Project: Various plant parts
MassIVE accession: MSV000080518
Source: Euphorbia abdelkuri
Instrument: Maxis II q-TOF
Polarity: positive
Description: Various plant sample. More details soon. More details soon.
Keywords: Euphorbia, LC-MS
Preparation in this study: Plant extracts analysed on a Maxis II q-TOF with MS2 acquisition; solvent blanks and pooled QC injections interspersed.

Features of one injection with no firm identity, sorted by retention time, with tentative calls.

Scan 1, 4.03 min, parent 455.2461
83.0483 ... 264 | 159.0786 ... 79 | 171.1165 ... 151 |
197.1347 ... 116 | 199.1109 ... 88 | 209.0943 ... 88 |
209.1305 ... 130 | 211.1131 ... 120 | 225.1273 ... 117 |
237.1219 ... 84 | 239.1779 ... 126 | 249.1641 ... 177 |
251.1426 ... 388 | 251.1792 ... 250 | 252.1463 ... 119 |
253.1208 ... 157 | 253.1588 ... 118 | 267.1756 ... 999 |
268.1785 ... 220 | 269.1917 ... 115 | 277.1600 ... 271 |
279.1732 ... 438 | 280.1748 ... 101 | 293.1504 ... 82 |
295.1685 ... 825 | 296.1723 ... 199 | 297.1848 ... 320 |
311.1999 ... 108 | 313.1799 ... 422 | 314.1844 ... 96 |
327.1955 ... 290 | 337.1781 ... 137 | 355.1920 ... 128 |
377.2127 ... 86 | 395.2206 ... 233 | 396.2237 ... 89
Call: Tentative composition C27H35O6+. This scan alone may not settle the call. Estimated probability 0.75.
Assigned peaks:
  83.0483 C5H7O+
  159.0786 C11H11O+
  171.1165 C13H15+
  199.1109 C14H15O+
  209.0943 C15H13O+
  209.1305 C16H17+
  211.1131 C15H15O+
  225.1273 C16H17O+
  239.1779 C18H23+
  249.1641 C19H21+
  251.1426 C18H19O+
  251.1792 C19H23+
  253.1208 C17H17O2+
  253.1588 C18H21O+
  267.1756 C19H23O+
  269.1917 C19H25O+
  277.1600 C20H21O+
  279.1732 C20H23O+
  293.1504 C20H21O2+
  297.1848 C20H25O2+
  311.1999 C21H27O2+
  327.1955 C21H27O3+
  337.1781 C22H25O3+
  355.1920 C22H27O4+
  377.2127 C25H29O3+
  395.2206 C25H31O4+

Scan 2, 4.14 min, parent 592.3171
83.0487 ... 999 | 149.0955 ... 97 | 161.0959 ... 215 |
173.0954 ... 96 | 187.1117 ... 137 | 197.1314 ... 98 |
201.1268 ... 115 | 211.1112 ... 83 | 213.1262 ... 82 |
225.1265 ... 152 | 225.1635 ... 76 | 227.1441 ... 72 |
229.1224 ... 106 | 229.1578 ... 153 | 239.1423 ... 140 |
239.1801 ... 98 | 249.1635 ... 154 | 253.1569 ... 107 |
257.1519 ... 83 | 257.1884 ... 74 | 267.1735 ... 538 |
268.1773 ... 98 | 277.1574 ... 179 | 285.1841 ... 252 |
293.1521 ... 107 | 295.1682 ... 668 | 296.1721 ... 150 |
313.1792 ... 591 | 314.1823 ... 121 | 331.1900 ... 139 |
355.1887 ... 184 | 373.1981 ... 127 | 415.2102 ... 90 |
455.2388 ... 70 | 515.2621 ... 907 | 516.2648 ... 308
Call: Tentative composition C31H46NO10+. This spectrum alone may not be enough to confirm it. Estimated probability 0.54.
Assigned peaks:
  83.0487 C5H7O+
  149.0955 C10H13O+
  161.0959 C11H13O+
  173.0954 C12H13O+
  187.1117 C13H15O+
  197.1314 C15H17+
  201.1268 C14H17O+
  211.1112 C15H15O+
  213.1262 C15H17O+
  225.1265 C16H17O+
  225.1635 C17H21+
  227.1441 C16H19O+
  229.1224 C15H17O2+
  229.1578 C16H21O+
  239.1423 C17H19O+
  239.1801 C18H23+
  249.1635 C19H21+
  253.1569 C18H21O+
  257.1519 C17H21O2+
  257.1884 C18H25O+
  267.1735 C19H23O+
  277.1574 C20H21O+
  285.1841 C19H25O2+
  293.1521 C20H21O2+
  331.1900 C20H27O4+
  355.1887 C22H27O4+
  373.1981 C22H29O5+
  415.2102 C24H31O6+
  455.2388 C27H35O6+
  515.2621 C29H39O8+

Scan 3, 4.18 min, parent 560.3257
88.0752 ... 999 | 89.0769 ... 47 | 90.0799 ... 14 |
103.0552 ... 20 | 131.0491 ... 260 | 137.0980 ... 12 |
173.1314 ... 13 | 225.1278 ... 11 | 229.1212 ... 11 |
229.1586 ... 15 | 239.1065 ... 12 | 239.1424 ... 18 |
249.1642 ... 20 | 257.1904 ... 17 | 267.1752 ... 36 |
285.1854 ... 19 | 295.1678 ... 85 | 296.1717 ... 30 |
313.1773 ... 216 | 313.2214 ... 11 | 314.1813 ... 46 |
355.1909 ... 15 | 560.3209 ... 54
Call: Tentative composition C31H46NO8+. This scan alone may not settle the call. Estimated probability 0.73.
Assigned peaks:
  131.0491 C9H7O+
  560.3209 C31H46NO8+ (precursor)

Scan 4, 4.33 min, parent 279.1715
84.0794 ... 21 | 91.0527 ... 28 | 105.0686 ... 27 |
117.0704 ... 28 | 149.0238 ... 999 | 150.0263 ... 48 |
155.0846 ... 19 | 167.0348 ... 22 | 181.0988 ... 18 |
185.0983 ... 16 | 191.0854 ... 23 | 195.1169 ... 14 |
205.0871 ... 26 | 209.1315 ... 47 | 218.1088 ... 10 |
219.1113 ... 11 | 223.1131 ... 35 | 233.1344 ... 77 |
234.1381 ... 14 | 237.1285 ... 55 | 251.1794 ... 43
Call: Tentative composition C20H23O+. Possibly formed in the source. Some main peaks are unassigned, so the spectrum may be mixed.

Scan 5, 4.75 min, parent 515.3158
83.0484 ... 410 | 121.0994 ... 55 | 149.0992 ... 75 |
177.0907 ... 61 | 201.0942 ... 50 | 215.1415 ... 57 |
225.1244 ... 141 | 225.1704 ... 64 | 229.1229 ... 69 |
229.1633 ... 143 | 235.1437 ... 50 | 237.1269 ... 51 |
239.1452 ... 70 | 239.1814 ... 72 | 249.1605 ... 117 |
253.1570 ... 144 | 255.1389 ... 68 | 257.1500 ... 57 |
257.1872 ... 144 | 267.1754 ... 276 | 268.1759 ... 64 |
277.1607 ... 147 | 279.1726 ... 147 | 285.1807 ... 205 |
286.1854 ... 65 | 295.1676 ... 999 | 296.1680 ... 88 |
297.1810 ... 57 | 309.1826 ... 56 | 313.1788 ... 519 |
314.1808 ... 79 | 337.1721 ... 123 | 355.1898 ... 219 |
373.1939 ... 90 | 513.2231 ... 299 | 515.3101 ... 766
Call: Tentative formulas, best first: C26H47N2O6S+ (94% of fragment height).

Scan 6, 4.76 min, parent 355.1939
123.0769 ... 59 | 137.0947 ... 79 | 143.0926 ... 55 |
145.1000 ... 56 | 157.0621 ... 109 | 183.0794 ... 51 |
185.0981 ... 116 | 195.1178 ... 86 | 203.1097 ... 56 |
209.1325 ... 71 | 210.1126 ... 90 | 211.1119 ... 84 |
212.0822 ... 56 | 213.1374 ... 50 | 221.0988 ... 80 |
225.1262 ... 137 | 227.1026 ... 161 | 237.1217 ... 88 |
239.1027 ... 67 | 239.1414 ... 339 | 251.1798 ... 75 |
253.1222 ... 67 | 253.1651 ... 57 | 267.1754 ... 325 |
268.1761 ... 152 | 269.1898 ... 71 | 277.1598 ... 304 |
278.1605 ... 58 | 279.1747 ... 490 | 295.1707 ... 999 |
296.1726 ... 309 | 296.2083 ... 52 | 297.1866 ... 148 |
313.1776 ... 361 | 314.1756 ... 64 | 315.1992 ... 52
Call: Composition C22H27O4+; not identified further. This scan alone may not settle the call. Estimated probability 0.92.
Assigned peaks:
  137.0947 C9H13O+
  145.1000 C11H13+
  183.0794 C13H11O+
  195.1178 C15H15+
  209.1325 C16H17+
  211.1119 C15H15O+
  225.1262 C16H17O+
  239.1414 C17H19O+
  251.1798 C19H23+
  253.1222 C17H17O2+
  267.1754 C19H23O+
  269.1898 C19H25O+
  277.1598 C20H21O+
  279.1747 C20H23O+
  297.1866 C20H25O2+

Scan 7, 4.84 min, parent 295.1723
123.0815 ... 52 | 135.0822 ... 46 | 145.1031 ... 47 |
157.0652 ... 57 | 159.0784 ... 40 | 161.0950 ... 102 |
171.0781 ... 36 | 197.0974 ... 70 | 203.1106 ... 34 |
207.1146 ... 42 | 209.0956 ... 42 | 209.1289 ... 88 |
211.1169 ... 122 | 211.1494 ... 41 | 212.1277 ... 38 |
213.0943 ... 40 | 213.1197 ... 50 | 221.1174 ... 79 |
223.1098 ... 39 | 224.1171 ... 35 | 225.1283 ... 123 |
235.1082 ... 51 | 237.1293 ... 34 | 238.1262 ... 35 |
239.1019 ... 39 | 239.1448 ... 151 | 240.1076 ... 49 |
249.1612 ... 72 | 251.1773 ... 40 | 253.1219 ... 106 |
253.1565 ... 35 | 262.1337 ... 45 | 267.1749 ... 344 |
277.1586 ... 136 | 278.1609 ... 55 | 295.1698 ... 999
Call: Tentative composition C20H23O2+. This scan alone may not settle the call. Estimated probability 0.88.
Assigned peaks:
  123.0815 C8H11O+
  157.0652 C11H9O+
  159.0784 C11H11O+
  161.0950 C11H13O+
  171.0781 C12H11O+
  197.0974 C14H13O+
  207.1146 C16H15+
  209.0956 C15H13O+
  211.1494 C16H19+
  223.1098 C16H15O+
  225.1283 C16H17O+
  237.1293 C17H17O+
  239.1448 C17H19O+
  249.1612 C19H21+
  251.1773 C19H23+
  253.1219 C17H17O2+
  253.1565 C18H21O+
  267.1749 C19H23O+
  277.1586 C20H21O+

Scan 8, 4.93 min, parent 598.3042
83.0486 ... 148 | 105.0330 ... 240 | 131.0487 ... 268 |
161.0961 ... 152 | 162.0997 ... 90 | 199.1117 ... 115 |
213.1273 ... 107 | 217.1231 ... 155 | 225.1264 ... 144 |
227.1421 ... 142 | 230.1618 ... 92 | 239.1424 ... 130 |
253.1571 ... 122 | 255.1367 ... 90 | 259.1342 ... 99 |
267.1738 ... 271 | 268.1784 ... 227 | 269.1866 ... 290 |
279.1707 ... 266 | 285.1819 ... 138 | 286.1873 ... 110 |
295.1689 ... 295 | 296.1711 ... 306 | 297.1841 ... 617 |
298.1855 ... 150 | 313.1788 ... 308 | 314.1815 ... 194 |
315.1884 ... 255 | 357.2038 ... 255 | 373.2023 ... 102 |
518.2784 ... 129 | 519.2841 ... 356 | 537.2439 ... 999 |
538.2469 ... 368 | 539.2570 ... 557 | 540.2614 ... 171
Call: Tentative composition C33H44NO9+. This scan alone may not settle the call. Estimated probability 0.88.
Assigned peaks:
  83.0486 C5H7O+
  105.0330 C7H5O+
  131.0487 C9H7O+
  161.0961 C11H13O+
  199.1117 C14H15O+
  213.1273 C15H17O+
  217.1231 C14H17O2+
  225.1264 C16H17O+
  227.1421 C16H19O+
  239.1424 C17H19O+
  253.1571 C18H21O+
  255.1367 C17H19O2+
  259.1342 C16H19O3+
  267.1738 C19H23O+
  269.1866 C19H25O+
  279.1707 C20H23O+
  285.1819 C19H25O2+
  296.1711 C12H26NO7+
  297.1841 C20H25O2+
  314.1815 C12H28NO8+
  357.2038 C22H29O4+
  373.2023 C22H29O5+
  518.2784 C28H40NO8+
  537.2439 C31H37O8+
  539.2570 C31H39O8+

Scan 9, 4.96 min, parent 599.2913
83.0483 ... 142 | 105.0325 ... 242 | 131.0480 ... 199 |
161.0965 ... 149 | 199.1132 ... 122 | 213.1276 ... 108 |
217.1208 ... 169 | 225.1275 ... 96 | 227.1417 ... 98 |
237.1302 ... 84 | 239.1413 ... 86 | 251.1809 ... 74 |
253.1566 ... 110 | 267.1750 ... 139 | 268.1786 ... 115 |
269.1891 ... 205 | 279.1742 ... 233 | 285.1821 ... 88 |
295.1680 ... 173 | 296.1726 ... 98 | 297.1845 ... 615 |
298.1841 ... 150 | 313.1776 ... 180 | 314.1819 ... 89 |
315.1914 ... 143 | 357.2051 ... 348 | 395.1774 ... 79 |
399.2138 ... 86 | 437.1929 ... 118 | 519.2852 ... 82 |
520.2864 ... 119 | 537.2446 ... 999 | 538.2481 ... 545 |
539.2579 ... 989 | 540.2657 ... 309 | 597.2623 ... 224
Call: Tentative composition C33H43O10+. Another ion of the same compound would help confirm this. Estimated probability 0.74.
Assigned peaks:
  83.0483 C5H7O+
  105.0325 C7H5O+
  131.0480 C9H7O+
  161.0965 C11H13O+
  199.1132 C14H15O+
  213.1276 C15H17O+
  217.1208 C14H17O2+
  225.1275 C16H17O+
  227.1417 C16H19O+
  237.1302 C10H21O6+
  239.1413 C17H19O+
  251.1809 C19H23+
  253.1566 C18H21O+
  267.1750 C19H23O+
  269.1891 C19H25O+
  279.1742 C20H23O+
  285.1821 C19H25O2+
  297.1845 C20H25O2+
  315.1914 C20H27O3+
  357.2051 C22H29O4+
  399.2138 C24H31O5+
  437.1929 C26H29O6+
  537.2446 C31H37O8+
  539.2579 C31H39O8+

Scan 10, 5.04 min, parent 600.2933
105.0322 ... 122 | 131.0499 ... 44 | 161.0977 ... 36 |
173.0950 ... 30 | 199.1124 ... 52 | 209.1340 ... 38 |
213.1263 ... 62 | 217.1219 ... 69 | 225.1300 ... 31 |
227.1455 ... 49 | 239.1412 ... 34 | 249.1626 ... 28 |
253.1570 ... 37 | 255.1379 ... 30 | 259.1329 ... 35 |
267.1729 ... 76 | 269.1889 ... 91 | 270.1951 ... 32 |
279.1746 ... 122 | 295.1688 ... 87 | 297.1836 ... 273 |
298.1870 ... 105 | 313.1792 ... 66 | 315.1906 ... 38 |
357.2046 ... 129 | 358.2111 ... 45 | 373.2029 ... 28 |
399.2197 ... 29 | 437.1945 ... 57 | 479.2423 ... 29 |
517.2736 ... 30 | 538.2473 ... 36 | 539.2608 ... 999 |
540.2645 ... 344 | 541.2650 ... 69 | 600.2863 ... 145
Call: Tentative formulas, best first: C29H47NO10P+ (96% of fragment height).

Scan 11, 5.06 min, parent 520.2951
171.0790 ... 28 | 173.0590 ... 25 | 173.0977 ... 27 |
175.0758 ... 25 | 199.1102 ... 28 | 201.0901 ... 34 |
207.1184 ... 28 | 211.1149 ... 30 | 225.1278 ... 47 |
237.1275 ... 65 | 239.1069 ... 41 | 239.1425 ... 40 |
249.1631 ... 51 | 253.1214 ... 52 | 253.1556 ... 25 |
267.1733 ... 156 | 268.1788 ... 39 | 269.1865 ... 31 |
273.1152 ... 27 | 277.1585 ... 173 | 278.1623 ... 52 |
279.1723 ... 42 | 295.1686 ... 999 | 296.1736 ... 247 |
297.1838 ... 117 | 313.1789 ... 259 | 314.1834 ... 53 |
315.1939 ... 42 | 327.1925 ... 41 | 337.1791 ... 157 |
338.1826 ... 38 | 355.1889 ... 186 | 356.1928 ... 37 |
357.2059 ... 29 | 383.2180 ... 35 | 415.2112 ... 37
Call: Likely formula C28H38O8 ([M+NH4]+, ion C28H42NO8+). Likely class: Prenol lipids. Estimated probability 0.82.
Assigned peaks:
  225.1278 C16H17O+
  237.1275 C17H17O+
  239.1069 C16H15O2+
  249.1631 C19H21+
  253.1214 C17H17O2+
  267.1733 C19H23O+
  277.1585 C20H21O+
  279.1723 C20H23O+
  297.1838 C20H25O2+
  315.1939 C20H27O3+
  327.1925 C21H27O3+
  355.1889 C22H27O4+

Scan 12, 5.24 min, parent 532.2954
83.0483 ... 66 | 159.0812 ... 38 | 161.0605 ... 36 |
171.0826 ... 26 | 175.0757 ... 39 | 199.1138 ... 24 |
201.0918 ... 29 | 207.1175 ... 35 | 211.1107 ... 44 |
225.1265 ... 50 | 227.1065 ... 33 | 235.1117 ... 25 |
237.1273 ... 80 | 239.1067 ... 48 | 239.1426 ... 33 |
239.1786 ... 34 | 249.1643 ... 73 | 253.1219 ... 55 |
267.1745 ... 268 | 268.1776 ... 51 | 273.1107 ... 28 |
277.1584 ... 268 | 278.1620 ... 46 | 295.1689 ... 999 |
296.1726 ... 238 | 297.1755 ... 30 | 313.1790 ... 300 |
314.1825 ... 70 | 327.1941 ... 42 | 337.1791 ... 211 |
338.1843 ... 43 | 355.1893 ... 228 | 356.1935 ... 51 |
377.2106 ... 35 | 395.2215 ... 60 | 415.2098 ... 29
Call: Likely formula C29H38O8 ([M+NH4]+, ion C29H42NO8+). Likely class: Prenol lipids. This scan alone may not settle the call. Estimated probability 0.87.
Assigned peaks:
  83.0483 C5H7O+
  211.1107 C15H15O+
  225.1265 C16H17O+
  237.1273 C17H17O+
  239.1067 C16H15O2+
  249.1643 C19H21+
  253.1219 C17H17O2+
  267.1745 C19H23O+
  277.1584 C20H21O+
  327.1941 C21H27O3+
  337.1791 C22H25O3+
  355.1893 C22H27O4+
  395.2215 C25H31O4+

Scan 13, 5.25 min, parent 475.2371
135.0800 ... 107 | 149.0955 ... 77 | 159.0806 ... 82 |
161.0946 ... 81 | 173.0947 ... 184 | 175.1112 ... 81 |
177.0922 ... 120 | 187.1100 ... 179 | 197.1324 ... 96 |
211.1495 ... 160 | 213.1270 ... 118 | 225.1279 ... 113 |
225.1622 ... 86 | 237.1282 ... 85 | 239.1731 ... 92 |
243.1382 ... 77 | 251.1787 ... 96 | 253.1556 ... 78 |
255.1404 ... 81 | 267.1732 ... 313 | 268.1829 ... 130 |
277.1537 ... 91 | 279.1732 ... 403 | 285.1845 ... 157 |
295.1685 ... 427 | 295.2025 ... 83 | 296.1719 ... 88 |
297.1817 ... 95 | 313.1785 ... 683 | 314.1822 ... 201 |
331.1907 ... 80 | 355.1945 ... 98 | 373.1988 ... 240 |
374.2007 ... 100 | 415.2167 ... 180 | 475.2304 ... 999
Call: Tentative composition C26H35O8+. This scan alone may not settle the call. Estimated probability 0.67.
Assigned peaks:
  135.0800 C9H11O+
  149.0955 C10H13O+
  159.0806 C11H11O+
  161.0946 C11H13O+
  173.0947 C12H13O+
  175.1112 C12H15O+
  177.0922 C11H13O2+
  187.1100 C13H15O+
  197.1324 C15H17+
  211.1495 C16H19+
  213.1270 C15H17O+
  225.1279 C16H17O+
  225.1622 C17H21+
  237.1282 C17H17O+
  243.1382 C16H19O2+
  251.1787 C19H23+
  253.1556 C18H21O+
  267.1732 C19H23O+
  279.1732 C20H23O+
  285.1845 C19H25O2+
  295.2025 C21H27O+
  297.1817 C20H25O2+
  331.1907 C20H27O4+
  373.1988 C22H29O5+
  475.2304 C26H35O8+ (precursor)

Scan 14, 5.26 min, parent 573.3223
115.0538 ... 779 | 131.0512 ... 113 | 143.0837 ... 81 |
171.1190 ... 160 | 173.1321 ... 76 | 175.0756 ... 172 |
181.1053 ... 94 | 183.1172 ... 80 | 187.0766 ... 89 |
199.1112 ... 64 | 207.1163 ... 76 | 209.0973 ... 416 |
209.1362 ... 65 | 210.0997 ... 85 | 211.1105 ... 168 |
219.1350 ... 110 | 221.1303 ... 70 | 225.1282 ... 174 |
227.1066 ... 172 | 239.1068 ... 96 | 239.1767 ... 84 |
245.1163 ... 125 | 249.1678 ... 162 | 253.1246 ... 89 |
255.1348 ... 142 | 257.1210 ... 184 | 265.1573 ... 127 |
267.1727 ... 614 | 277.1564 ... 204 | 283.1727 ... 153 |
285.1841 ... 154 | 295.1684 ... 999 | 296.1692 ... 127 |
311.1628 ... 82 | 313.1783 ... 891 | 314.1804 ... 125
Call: Tentative composition C31H45N2O8+. Another ion of the same compound would help confirm this. Estimated probability 0.66.
Assigned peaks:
  115.0538 C9H7+
  143.0837 C11H11+
  173.1321 C13H17+
  175.0756 C11H11O2+
  181.1053 C7H17O5+
  183.1172 C14H15+
  187.0766 C12H11O2+
  199.1112 C14H15O+
  207.1163 C16H15+
  209.0973 C15H13O+
  209.1362 C9H21O5+
  211.1105 C15H15O+
  225.1282 C16H17O+
  227.1066 C15H15O2+
  239.1068 C16H15O2+
  245.1163 C15H17O3+
  249.1678 C12H25O5+
  253.1246 C17H17O2+
  257.1210 C9H21O8+
  265.1573 C19H21O+
  283.1727 C12H27O7+
  285.1841 C19H25O2+

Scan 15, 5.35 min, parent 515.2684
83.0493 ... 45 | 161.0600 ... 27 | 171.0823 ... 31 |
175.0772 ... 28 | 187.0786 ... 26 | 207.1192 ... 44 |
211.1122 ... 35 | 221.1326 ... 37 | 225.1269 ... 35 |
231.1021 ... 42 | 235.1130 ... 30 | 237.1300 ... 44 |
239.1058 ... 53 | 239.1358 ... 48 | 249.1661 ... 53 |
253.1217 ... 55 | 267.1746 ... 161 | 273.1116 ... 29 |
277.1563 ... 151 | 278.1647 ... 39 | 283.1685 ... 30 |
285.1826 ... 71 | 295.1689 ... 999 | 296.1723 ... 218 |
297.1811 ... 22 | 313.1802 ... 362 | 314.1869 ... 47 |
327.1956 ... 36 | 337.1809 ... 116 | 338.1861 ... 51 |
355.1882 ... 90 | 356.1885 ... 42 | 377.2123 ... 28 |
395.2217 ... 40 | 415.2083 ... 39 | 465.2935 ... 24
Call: Tentative composition C29H39O8+. This scan alone may not settle the call. Estimated probability 0.55.
Assigned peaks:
  83.0493 C5H7O+
  231.1021 C14H15O3+
  237.1300 C10H21O6+
  239.1058 C16H15O2+
  249.1661 C19H21+
  253.1217 C17H17O2+
  267.1746 C19H23O+
  277.1563 C20H21O+
  285.1826 C19H25O2+
  337.1809 C22H25O3+
  355.1882 C22H27O4+
